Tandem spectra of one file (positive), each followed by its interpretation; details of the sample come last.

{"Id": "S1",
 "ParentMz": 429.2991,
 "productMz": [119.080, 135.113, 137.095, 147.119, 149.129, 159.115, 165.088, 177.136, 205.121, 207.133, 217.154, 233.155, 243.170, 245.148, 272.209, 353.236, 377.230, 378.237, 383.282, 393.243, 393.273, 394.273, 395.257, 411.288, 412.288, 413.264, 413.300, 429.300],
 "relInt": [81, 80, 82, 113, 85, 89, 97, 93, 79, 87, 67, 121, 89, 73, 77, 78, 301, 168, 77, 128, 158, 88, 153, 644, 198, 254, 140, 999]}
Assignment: Losses from the precursor: H2O to 411.288. Ion formula probably C27H41O4+. A better scan would help confirm this. tR 230 s.

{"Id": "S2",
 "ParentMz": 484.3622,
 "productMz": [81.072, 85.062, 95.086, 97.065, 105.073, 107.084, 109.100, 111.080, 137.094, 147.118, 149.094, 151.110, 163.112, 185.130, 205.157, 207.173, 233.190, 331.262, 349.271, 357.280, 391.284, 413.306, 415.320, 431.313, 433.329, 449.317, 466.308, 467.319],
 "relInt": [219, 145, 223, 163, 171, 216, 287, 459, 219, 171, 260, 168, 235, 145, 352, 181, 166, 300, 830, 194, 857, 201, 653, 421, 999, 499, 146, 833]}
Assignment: Tentative formulas, best first: C27H50NO6+ (96% of fragment height). Under C27H50NO6+: fragments: 391.284 C24H39O4+, 349.271 C22H37O3+. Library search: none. tR 226 s.

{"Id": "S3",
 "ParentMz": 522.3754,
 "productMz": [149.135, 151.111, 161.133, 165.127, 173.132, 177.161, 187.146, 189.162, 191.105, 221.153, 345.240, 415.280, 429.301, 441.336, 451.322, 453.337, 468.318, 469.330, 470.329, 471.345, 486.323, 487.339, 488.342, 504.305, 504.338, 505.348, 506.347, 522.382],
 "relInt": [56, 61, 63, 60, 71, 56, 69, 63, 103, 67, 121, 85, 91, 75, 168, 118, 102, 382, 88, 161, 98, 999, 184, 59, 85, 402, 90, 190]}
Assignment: Losses from the precursor: NH3 to 505.348, H2O + NH3 to 487.339. Likely formula C30H48O6 ([M+NH4]+, ion C30H52NO6+). (p = 0.90). tR 222 s.

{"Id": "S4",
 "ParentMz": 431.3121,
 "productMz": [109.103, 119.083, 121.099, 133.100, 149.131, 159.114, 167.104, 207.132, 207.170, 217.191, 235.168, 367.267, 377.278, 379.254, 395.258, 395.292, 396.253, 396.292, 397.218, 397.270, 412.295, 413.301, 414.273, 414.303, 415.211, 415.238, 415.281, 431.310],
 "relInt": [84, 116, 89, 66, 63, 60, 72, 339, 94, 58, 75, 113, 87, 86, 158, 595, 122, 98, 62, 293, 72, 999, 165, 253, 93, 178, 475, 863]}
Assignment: Losses from the precursor: H2O to 413.301, 2 H2O to 395.292. Ion formula probably C27H43O4+. This ion alone may not settle the call. (p = 0.66). tR 240 s.

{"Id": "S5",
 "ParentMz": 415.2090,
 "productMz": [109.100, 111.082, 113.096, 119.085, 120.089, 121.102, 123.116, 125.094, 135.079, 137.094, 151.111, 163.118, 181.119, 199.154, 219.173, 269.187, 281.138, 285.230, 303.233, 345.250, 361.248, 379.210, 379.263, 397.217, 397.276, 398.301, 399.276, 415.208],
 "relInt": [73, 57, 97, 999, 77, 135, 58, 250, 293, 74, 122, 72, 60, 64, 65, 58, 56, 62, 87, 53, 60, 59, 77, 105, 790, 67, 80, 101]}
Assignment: Likely formula C24H30O6 ([M+H]+, ion C24H31O6+). A better scan would help confirm this. (p = 0.72). tR 225 s.

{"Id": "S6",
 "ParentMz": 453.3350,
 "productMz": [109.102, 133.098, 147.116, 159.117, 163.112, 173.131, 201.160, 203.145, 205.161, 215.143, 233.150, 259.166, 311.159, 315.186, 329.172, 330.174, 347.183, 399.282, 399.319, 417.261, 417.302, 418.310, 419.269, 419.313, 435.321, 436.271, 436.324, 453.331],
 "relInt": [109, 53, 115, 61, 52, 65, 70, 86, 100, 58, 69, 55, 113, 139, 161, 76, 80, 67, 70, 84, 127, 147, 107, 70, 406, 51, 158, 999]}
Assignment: Losses from the precursor: H2O to 435.321. Fragment formulas: 435.321 C30H43O2+, 205.161 C14H21O+, 147.116 C11H15+, 109.102 C8H13+. Ion formula probably C30H45O3+. tR 239 s.

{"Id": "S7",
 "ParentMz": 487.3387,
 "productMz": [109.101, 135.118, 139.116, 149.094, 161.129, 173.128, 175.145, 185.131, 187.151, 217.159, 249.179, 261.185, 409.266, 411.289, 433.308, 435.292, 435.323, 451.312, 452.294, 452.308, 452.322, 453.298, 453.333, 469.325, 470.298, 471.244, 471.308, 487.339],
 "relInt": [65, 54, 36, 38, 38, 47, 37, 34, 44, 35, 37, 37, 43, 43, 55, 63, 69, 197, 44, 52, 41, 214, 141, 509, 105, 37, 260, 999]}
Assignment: Losses from the precursor: H2O to 469.325, 3 H2O to 433.308. Ion formula C30H47O5+; adduct and structure open. A better scan would help confirm this. (p = 0.94). tR 236 s.

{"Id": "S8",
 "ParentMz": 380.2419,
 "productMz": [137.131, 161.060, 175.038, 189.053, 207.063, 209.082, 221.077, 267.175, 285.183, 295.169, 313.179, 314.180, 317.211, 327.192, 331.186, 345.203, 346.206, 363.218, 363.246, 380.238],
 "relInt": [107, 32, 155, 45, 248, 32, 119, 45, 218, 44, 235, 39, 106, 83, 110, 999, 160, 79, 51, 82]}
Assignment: Losses from the precursor: H2O + NH3 to 345.203. Fragment formulas: 345.203 C21H29O4+, 313.179 C20H25O3+, 285.183 C19H25O2+, 207.063 C11H11O4+. Likely formula C21H30O5 ([M+NH4]+, ion C21H34NO5+). (p = 0.87). tR 221 s.
Candidates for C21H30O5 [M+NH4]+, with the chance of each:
- COC(=O)C(C)=C1C(=O)C(O)C2C3(C)CCCC(C)(C)C3CCC23OC13 13%
- C=C(C(=O)OC)C1=CC2(O)CCC3C(C)(C)CCCC3(C)C2C(O)C1=O 4%
- COC(=O)C1C2=CC(=O)OC2(O)CC2C1CCC1C(C)(C)CCCC21C (in silico) 3%
- COC(=O)C1c2ccoc2CC2C1C(O)C(O)C1C(C)(C)CCCC21C 3%
- something else 77%

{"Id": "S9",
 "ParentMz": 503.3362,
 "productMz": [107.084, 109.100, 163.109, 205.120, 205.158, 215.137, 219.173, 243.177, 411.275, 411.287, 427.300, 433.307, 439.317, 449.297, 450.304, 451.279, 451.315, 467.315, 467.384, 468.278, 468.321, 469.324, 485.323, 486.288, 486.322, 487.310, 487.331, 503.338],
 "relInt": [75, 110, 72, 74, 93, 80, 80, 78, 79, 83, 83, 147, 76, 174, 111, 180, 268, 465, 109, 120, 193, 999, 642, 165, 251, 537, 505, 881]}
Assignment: Losses from the precursor: H2O to 485.323, 2 H2O to 467.315. Ion formula C30H47O6+; adduct and structure open. A better scan would help confirm this. tR 240 s.

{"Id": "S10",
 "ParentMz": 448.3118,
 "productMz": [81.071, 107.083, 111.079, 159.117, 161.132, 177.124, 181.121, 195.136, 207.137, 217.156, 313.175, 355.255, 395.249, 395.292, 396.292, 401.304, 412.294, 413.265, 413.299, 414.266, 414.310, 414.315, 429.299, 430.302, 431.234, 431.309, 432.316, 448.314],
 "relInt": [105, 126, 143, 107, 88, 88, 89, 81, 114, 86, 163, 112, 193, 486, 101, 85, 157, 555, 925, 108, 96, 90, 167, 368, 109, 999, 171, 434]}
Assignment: Losses from the precursor: H2O to 430.302. By mass alone: 81.071 C6H9+. No formula scored well. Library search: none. tR 237 s.

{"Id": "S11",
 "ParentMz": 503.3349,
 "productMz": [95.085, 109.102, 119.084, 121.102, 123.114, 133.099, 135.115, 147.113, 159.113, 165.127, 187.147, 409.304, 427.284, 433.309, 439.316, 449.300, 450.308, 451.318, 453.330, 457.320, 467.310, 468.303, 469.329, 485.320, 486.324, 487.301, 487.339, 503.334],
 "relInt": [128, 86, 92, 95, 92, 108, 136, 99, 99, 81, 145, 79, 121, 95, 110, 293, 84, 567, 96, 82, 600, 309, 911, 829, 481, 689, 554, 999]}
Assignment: Losses from the precursor: H2O to 485.320, 2 H2O to 467.310, 3 H2O to 449.300, CH2O2 + H2O to 439.316. Ion formula probably C30H47O6+. A better scan would help confirm this. tR 216 s.

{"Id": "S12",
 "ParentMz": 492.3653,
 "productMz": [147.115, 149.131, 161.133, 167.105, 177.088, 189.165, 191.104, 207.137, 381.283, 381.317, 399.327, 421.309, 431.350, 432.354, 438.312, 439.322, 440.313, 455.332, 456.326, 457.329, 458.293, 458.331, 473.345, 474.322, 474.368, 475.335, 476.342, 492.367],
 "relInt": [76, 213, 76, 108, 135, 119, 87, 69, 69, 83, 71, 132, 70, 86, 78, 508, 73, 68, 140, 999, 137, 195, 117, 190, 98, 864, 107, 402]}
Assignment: Losses from the precursor: NH3 to 475.335, H2O + NH3 to 457.329. Ion formula C29H50NO5+; adduct and structure open. A better scan would help confirm this. (p = 0.92). tR 236 s.

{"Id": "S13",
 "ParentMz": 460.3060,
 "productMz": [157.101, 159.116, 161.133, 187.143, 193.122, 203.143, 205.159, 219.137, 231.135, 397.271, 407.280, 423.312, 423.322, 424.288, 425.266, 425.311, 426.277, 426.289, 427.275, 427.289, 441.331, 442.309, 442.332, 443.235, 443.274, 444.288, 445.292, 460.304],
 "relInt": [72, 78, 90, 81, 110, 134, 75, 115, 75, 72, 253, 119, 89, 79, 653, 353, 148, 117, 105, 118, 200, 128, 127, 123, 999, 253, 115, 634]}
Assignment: Losses from the precursor: H2O + NH3 to 425.266. Main product ions: 443.274 C27H39O5+, 425.266 C27H37O4+, 407.280 C24H39O5+, 219.137 C14H19O2+, 203.143 C14H19O+, 193.122 C12H17O2+. Ion formula probably C27H42NO5+. (p = 0.79). tR 218 s.

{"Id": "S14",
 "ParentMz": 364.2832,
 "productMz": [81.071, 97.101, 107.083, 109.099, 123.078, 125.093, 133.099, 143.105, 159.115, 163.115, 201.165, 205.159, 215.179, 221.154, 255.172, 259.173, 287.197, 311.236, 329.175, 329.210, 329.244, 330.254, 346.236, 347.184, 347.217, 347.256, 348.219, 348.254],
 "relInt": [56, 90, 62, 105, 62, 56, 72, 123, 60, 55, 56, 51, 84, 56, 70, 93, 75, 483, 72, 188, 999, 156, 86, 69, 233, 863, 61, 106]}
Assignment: Losses from the precursor: NH3 to 347.256, H2O + NH3 to 329.244. Peaks explained: 347.256 C22H35O3+, 329.244 C22H33O2+, 311.236 C22H31O+. Ion formula probably C22H38NO3+. (p = 0.88). tR 231 s.

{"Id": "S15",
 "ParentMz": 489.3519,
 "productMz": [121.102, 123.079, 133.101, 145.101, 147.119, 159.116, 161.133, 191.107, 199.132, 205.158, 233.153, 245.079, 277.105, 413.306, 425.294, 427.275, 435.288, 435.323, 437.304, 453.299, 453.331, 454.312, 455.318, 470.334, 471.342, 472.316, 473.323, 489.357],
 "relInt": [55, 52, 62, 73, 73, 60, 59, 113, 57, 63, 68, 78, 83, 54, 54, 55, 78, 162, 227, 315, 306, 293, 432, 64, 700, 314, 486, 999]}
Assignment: Losses from the precursor: H2O to 471.342, 2 H2O to 453.331, 3 H2O to 435.323. Likely formula C30H48O5 ([M+H]+, ion C30H49O5+). A better scan would help confirm this. (p = 0.70). tR 217 s.

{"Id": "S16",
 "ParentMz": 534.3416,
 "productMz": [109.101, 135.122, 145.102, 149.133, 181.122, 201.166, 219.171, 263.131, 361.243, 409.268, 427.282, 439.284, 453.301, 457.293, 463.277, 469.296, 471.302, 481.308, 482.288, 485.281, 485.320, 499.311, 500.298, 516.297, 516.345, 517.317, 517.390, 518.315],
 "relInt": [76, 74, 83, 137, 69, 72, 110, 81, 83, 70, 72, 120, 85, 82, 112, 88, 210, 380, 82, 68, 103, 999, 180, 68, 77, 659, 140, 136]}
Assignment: Losses from the precursor: NH3 to 517.317. Ion formula probably C30H48NO7+. A better scan would help confirm this. tR 239 s.

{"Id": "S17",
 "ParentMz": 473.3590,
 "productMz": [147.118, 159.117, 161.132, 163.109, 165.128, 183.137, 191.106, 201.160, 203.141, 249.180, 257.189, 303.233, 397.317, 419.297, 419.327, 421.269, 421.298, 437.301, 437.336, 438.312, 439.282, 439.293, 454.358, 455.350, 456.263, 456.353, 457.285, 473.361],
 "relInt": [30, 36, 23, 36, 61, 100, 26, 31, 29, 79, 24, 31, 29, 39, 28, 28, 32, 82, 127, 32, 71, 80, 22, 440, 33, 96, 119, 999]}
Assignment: Losses from the precursor: H2O to 455.350, 2 H2O to 437.336. Peaks explained: 455.350 C30H47O3+, 437.336 C30H45O2+. Ion formula probably C30H49O4+. (p = 0.54). tR 225 s.

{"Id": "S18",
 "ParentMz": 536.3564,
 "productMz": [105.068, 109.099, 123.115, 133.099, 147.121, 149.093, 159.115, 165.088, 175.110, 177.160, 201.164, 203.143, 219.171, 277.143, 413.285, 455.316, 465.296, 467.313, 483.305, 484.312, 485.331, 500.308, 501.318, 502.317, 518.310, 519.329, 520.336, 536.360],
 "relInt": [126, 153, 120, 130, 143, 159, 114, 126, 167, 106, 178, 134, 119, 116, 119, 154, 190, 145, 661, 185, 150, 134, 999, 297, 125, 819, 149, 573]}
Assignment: Losses from the precursor: NH3 to 519.329, H2O + NH3 to 501.318. Ion formula probably C30H50NO7+. (p = 0.68). tR 233 s.

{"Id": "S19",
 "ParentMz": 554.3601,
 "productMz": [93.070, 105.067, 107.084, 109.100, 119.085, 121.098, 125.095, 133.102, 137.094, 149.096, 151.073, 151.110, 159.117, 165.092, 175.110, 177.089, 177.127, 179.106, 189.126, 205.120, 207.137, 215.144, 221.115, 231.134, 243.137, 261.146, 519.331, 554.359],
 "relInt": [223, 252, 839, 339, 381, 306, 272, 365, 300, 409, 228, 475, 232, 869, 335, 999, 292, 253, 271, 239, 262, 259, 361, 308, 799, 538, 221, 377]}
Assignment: By mass alone: 93.070 C7H9+. No formula scored well. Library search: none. tR 235 s.

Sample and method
Species: Euphorbia platyclada
Mass spectrometer: Maxis II q-TOF
Preparation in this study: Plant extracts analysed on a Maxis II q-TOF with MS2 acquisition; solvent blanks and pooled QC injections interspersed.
Dataset: Various plant parts
